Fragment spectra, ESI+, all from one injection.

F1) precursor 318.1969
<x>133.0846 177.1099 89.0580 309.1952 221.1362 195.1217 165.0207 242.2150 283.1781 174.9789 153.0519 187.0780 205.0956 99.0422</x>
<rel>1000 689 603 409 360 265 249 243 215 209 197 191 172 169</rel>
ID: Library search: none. No confident formula. Retention 3.0 min.

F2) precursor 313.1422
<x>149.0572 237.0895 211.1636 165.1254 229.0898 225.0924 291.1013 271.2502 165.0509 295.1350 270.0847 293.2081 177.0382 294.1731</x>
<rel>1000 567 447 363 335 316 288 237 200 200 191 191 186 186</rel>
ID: Ion C19H21O4+, likely [M+H]+ of C19H20O4; structure open. Some main peaks are unassigned, so the spectrum may be mixed. Retention 3.7 min.

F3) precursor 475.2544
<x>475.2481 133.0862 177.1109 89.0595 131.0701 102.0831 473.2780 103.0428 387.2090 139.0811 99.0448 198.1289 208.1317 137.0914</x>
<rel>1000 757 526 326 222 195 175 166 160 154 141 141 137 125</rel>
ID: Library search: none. No confident formula. Low-mass fragments fit 99.0448 C5H7O2+, 89.0595 C4H9O2+. Often a marker: 89.0595 (polyethylene glycol unit); isomers are possible. Retention 3.7 min.

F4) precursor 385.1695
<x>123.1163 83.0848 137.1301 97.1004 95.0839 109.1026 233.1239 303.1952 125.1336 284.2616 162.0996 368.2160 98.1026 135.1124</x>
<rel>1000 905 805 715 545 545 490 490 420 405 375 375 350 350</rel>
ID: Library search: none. No confident formula. Low-mass fragments fit 125.1336 C9H17+, 123.1163 C9H15+, 97.1004 C7H13+, 83.0848 C6H11+. Retention 4.4 min.

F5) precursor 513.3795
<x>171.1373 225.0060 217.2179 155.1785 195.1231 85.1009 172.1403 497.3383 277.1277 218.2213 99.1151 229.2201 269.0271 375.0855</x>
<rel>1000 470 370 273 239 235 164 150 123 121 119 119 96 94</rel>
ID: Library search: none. No confident formula. Low-mass fragments fit 155.1785 C11H23+, 85.1009 C6H13+. Retention 5.0 min.

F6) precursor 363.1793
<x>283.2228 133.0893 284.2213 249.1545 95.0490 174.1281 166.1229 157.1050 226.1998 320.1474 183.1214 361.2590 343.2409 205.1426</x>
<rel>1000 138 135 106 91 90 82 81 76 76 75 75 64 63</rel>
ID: Ion C15H32NaO6S+, likely [M+Na]+ of C15H32O6S; structure open. This scan alone may not settle the call. Retention 5.1 min.
Peaks:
- 95.0490 C6H7O+
- 157.1050 C9H17S+
- 183.1214 C11H19S+
- 205.1426 C10H21O4+
- 283.2228 C15H32NaO3+ (SO3 lost)
Structure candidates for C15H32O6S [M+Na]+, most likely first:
- 18% 2-(2-undecoxyethoxy)ethyl hydrogen sulfate, CCCCCCCCCCCOCCOCCOS(=O)(=O)O
- 9% (3-dodecoxy-2-hydroxypropyl) hydrogen sulfate, CCCCCCCCCCCCOCC(O)COS(=O)(=O)O
- 3% (2-dodecoxy-3-hydroxypropyl) hydrogen sulfate, CCCCCCCCCCCCOC(CO)COS(=O)(=O)O
- 70% other

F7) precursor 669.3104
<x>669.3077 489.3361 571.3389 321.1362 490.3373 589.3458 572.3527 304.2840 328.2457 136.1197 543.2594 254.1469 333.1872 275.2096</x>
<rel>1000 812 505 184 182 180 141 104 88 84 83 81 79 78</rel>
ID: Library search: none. No confident formula. Mass differences fit HPO3 to 589.3458. Retention 5.2 min.

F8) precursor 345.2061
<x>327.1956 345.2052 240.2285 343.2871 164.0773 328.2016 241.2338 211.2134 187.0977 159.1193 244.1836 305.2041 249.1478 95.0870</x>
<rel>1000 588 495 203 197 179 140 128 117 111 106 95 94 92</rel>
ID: Ion C21H29O4+, likely [M+H]+ of C21H28O4; structure open. Retention 5.3 min.

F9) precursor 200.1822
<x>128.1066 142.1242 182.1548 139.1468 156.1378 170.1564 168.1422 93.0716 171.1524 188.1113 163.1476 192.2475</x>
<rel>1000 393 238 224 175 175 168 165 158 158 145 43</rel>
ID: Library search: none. No confident formula. Retention 5.9 min.

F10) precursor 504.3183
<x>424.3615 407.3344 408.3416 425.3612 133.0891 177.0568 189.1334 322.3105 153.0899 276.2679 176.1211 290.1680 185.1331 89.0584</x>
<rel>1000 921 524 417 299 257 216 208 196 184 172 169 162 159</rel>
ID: Ion formula probably C22H50NO9S+. This scan alone may not settle the call. Retention 5.9 min.

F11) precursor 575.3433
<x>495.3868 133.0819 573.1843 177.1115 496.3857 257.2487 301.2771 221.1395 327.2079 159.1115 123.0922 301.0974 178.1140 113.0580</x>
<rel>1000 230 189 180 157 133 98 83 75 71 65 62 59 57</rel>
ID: Tentatively CCCCCCCCCCCCOCCOCCOCCOCCOCCOCCOCCOS(=O)(=O)O or a related isomer (C26H54O11S, [M+H]+). This scan alone may not settle the call. Retention 6.0 min.
Peaks:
- 177.1115 C8H17O4+
- 221.1395 C10H21O5+
- 257.2487 C16H33O2+
- 495.3868 C26H55O8+ (SO3 lost)
Structure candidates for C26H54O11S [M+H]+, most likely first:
- 66% CCCCCCCCCCCCOCCOCCOCCOCCOCCOCCOCCOS(=O)(=O)O
- 34% other

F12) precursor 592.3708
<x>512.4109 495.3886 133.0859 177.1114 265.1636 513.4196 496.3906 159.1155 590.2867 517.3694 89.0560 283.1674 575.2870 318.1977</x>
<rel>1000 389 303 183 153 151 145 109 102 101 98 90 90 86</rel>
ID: Ion formula probably C26H58NO11S+. This scan alone may not settle the call. Retention 6.0 min.

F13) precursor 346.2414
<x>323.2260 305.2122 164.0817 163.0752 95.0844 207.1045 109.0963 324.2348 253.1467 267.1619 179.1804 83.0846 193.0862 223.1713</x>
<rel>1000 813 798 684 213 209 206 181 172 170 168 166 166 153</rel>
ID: Ion formula probably C18H36NO3S+. This scan alone may not settle the call. Retention 6.1 min.

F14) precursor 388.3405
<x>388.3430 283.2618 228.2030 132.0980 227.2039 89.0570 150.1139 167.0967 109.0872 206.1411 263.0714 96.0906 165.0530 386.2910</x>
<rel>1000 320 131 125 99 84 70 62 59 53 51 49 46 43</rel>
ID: Composition C22H46NO4+; not identified further. This scan alone may not settle the call. Retention 6.2 min.

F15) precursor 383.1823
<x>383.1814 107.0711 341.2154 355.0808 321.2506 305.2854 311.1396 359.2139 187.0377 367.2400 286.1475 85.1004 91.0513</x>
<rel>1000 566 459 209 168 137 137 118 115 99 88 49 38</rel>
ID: Ion C21H28NaO5+, likely [M+Na]+ of C21H28O5; structure open. Retention 6.3 min.

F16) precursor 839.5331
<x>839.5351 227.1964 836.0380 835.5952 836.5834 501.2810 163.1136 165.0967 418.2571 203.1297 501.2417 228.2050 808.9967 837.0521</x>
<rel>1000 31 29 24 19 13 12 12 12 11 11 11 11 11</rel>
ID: Ion formula probably C40H80NaO16+. This ion alone may not settle the call. Retention 6.3 min.

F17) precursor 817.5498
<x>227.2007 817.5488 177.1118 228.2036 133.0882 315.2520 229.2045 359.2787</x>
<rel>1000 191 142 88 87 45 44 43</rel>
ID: Tentatively CCCCCCCCCCCC(=O)OCCOCCOCCOCCOCCOCCOCCOCCOCCOCCOCCOCCOCCOCCO or a related isomer (C40H80O16, [M+H]+). This scan alone may not settle the call. Retention 6.3 min.
Peaks:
- 177.1118 C8H17O4+
- 227.2007 C14H27O2+
- 315.2520 C18H35O4+
- 359.2787 C20H39O5+
- 817.5488 C40H81O16+ precursor
Structure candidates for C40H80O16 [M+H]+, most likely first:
- 60% CCCCCCCCCCCC(=O)OCCOCCOCCOCCOCCOCCOCCOCCOCCOCCOCCOCCOCCOCCO
- 40% other

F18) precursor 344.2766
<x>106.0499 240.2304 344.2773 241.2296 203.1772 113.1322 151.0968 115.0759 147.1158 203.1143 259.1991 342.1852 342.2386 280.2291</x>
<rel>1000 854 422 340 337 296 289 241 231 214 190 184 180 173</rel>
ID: Composition C19H38NO4+; not identified further. Class: Carboxylic acids and derivatives. This scan alone may not settle the call. Retention 6.5 min.
Peaks:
- 106.0499 C3H8NO3+
- 113.1322 C8H17+
- 115.0759 C6H11O2+
- 147.1158 C11H15+
- 151.0968 C6H15O4+
- 240.2304 C15H30NO+
- 344.2773 C19H38NO4+ precursor

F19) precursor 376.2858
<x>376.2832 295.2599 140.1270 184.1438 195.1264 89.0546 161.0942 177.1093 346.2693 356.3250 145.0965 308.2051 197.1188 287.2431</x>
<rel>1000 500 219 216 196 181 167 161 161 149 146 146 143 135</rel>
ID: Ion formula probably C23H38NO3+. This scan alone may not settle the call. Some main peaks are unassigned, so the spectrum may be mixed. Retention 6.8 min.

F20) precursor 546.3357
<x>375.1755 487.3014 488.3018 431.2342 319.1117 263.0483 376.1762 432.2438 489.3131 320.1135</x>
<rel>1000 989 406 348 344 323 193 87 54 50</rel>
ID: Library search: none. Formula candidates: C30H48N3O4S+, score 0.10. Retention 6.8 min.

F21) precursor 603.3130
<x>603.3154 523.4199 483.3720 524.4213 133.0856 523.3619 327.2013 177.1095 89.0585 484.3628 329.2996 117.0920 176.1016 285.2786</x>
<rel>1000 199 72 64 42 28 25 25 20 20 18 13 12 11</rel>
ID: Ion formula probably C29H43N6O8+. The call may need more than this one scan. Retention 6.9 min.

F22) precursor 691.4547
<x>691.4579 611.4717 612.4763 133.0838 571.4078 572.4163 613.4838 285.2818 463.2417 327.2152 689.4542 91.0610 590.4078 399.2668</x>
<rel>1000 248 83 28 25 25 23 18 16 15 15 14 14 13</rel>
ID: Ion C34H68NaO12+, likely [M+Na]+ of C34H68O12; structure open. This ion alone may not settle the call. Retention 7.0 min.
Peaks:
- 571.4078 C28H59O11+
- 611.4717 C32H67O10+ (C2HNaO2 lost)

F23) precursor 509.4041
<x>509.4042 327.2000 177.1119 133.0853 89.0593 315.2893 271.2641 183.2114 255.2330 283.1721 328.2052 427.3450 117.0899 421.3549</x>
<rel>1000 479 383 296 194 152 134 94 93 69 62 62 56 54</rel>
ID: Ion C27H57O8+, likely [M+H]+ of C27H56O8; structure open. This scan alone may not settle the call. Retention 7.0 min.
Peaks:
- 117.0899 C6H13O2+
- 183.2114 C13H27+
- 255.2330 C16H31O2+
- 271.2641 C17H35O2+
- 315.2893 C19H39O3+
- 327.2000 C14H31O8+
- 421.3549 C23H49O6+ (C4H8O2 lost)
- 509.4042 C27H57O8+ precursor
Structure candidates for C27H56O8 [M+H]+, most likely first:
- 22% CCCCCCCCCCCCCOCCOCCOCCOCCOCCOCCOCCO
- 9% CC(C)CCCCCCCCCCOCCOCCOCCOCCOCCOCCOCCO
- 69% other

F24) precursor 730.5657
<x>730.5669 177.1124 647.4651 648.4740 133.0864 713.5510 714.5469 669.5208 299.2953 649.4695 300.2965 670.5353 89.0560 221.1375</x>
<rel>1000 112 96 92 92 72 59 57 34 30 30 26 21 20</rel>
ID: Ion formula probably C37H80NO12+. Retention 7.6 min.

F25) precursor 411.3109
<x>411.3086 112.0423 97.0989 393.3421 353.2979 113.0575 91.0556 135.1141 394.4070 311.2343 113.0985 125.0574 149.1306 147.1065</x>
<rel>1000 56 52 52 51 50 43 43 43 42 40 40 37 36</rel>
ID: Ion formula probably C24H43O5+. This scan alone may not settle the call. Retention 8.0 min.

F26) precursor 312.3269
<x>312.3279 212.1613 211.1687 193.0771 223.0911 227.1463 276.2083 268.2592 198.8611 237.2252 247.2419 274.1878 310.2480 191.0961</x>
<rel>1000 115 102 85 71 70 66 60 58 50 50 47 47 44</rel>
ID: Ion formula probably C20H42NO+. This scan alone may not settle the call. Retention 8.4 min.

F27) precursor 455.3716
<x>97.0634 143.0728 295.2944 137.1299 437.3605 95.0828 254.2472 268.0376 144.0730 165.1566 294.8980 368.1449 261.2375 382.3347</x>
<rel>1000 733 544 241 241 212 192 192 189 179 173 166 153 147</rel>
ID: Ion formula probably C27H51O5+. Some main peaks are unassigned, so the spectrum may be mixed. Retention 8.7 min.

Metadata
Organism or sample type: Homo sapiens
Instrument: maXis
Preparation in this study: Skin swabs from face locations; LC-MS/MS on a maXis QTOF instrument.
Run details: treatment: Colgate facial cleanser; time: day 1, 24 hours after first use; material: facial skin swab
Study: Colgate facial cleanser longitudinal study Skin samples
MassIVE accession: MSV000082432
